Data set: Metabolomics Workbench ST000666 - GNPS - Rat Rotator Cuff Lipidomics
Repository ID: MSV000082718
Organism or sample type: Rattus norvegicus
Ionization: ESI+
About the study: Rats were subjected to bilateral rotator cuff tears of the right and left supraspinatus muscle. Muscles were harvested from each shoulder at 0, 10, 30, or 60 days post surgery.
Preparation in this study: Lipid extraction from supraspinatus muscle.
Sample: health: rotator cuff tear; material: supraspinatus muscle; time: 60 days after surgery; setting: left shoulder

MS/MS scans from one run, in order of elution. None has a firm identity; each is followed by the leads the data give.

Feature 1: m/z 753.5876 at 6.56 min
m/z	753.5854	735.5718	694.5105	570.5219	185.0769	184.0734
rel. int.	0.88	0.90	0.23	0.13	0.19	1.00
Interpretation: Ion C43H82N2O6P+, likely [M+H]+ of C43H81N2O6P; structure open.

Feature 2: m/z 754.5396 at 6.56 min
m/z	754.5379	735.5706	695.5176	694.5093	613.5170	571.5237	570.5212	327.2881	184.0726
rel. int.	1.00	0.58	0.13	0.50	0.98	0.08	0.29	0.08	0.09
ion	precursor	-	-	-	C40H69O4+	-	-	C20H39O3+	C5H15NO4P+
Interpretation: Tentative composition C42H77NO8P+. This scan alone may not settle the call. Estimated probability 0.72.

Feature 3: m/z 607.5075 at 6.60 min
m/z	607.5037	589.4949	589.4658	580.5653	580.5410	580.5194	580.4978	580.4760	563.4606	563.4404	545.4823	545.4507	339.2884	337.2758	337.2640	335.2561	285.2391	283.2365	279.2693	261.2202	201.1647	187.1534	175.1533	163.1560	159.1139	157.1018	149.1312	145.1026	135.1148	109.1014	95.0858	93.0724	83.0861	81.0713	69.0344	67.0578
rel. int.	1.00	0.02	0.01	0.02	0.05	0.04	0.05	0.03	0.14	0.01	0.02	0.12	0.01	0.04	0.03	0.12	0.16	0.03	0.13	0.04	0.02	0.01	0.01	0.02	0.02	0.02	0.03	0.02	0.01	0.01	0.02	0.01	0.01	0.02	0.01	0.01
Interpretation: Mass differences fit HCN to 580.4978. Low-mass fragments fit 163.1560 C6H19N4O+, 157.1018 C12H13+, 145.1026 C11H13+, 109.1014 C8H13+, 95.0858 C7H11+, 83.0861 C6H11+, 69.0344 C4H5O+.

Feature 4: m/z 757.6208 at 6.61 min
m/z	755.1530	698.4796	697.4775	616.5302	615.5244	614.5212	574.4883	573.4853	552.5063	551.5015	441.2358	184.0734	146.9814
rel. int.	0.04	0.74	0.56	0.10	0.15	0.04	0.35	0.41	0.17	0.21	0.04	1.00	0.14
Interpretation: Lipid SM 38:2;O2 (C43H85N2O6P, [M+H]+); chains and positions are not fixed.

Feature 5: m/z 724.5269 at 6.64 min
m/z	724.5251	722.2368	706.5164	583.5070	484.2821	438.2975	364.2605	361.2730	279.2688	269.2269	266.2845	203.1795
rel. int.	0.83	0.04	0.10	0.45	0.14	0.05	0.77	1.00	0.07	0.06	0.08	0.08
ion	precursor	-	C41H73NO6P+ loss of H2O	C39H67O3+	C25H43NO6P+	C21H45NO6P+	C18H39NO4P+	C23H37O3+	C19H35O+	C20H29+	C18H36N+	C15H23+
Interpretation: A weak lead: PE O-36:5, C41H74NO7P, [M+H]+. Estimated probability 0.59.

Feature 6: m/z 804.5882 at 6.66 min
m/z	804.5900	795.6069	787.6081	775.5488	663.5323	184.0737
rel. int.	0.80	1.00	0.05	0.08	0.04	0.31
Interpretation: Tentative composition C47H83NO7P+. This scan alone may not settle the call.

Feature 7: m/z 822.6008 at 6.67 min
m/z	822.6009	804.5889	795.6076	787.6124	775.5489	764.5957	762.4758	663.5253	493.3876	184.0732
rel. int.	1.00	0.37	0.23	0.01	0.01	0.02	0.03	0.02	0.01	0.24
ion	precursor	C47H83NO7P+ loss of H2O	-	-	-	C45H83NO6P+ loss of C2H2O2	-	-	-	C5H15NO4P+
Interpretation: Tentative composition C47H85NO8P+. Estimated probability 0.68.

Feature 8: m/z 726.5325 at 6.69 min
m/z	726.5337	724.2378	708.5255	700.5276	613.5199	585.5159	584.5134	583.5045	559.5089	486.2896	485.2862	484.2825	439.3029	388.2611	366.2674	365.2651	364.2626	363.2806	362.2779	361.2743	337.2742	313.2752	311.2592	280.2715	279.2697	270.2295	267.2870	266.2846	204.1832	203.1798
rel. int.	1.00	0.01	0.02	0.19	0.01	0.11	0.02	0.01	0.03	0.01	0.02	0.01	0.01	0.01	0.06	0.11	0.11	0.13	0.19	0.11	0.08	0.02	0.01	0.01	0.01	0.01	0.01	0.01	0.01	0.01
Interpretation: Tentative composition C41H75NO7P+. The selected precursor is its M+2 isotope peak. Estimated probability 0.78.

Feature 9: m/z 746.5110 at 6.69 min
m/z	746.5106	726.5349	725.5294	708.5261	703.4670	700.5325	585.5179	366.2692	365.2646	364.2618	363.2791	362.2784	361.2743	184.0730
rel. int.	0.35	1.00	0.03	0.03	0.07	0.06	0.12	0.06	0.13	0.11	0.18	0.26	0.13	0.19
ion	precursor	-	-	-	C39H69NaO7P+ loss of C2H5N	-	-	-	C20H38NaO4+	-	-	-	-	-
Interpretation: Tentative composition C41H74NNaO7P+. Class: Glycerophospholipids. Another ion of the same compound would help confirm this. Estimated probability 0.88.

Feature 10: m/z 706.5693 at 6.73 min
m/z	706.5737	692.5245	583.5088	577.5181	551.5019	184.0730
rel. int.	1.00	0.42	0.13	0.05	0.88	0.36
ion	precursor	-	-	C37H69O4+	C35H67O4+	C5H15NO4P+
Interpretation: Probably PE O-34:0, C39H80NO7P, as [M+H]+. This scan alone may not settle the call. Estimated probability 0.71.

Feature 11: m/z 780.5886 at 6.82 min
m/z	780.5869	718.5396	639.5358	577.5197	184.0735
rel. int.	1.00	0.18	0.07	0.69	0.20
ion	precursor	-	-	C37H69O4+	C5H15NO4P+
Interpretation: Tentative composition C45H83NO7P+. Estimated probability 0.68.

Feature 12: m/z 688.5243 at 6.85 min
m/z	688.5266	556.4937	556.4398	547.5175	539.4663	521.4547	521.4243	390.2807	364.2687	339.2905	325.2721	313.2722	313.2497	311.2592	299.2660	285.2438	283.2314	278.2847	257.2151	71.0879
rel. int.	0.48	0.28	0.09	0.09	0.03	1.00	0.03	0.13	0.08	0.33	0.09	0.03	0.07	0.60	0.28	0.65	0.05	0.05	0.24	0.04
ion	precursor	-	-	C33H72O3P+	-	C33H61O4+	-	-	-	C21H39O3+	C20H37O3+	-	-	C19H35O3+	-	C17H33O3+	-	C19H36N+	-	-
Interpretation: Tentative composition C38H75NO7P+. Class: Glycerophospholipids. This scan alone may not settle the call. Estimated probability 0.87.

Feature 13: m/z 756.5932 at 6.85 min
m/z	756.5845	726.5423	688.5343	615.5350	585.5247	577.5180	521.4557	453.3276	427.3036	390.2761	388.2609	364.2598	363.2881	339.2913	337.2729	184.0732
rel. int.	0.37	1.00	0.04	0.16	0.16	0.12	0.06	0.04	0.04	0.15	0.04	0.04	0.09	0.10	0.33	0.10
ion	precursor	C41H77NO7P+ loss of C2H6	-	C40H71O4+	C39H69O3+	C37H69O4+	C33H61O4+	-	-	C20H41NO4P+	-	-	C23H39O3+	C21H39O3+	C21H37O3+	C5H15NO4P+
Interpretation: Tentative composition C43H83NO7P+. Class: Glycerophospholipids. Estimated probability 0.85.

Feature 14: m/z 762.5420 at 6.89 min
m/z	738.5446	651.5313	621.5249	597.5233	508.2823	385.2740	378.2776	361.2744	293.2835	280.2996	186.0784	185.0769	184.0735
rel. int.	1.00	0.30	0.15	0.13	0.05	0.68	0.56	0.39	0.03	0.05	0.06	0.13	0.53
ion	-	-	C42H69O3+	C40H69O3+	C27H43NO6P+	-	-	C23H37O3+	-	C19H38N+	-	-	C5H15NO4P+
Interpretation: The ion is C44H77NO7P+. Class: Glycerophospholipids. Estimated probability 1.00.

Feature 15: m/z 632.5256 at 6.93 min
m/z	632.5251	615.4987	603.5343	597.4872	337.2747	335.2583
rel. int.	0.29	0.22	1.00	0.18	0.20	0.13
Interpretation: The ion is C39H70NO5+.

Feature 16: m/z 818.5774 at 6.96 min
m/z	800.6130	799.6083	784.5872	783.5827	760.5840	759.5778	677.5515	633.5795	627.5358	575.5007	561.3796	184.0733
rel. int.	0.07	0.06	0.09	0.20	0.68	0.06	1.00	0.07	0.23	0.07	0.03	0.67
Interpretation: Tentative composition C46H86KNO6P+. Another ion of the same compound would help confirm this.
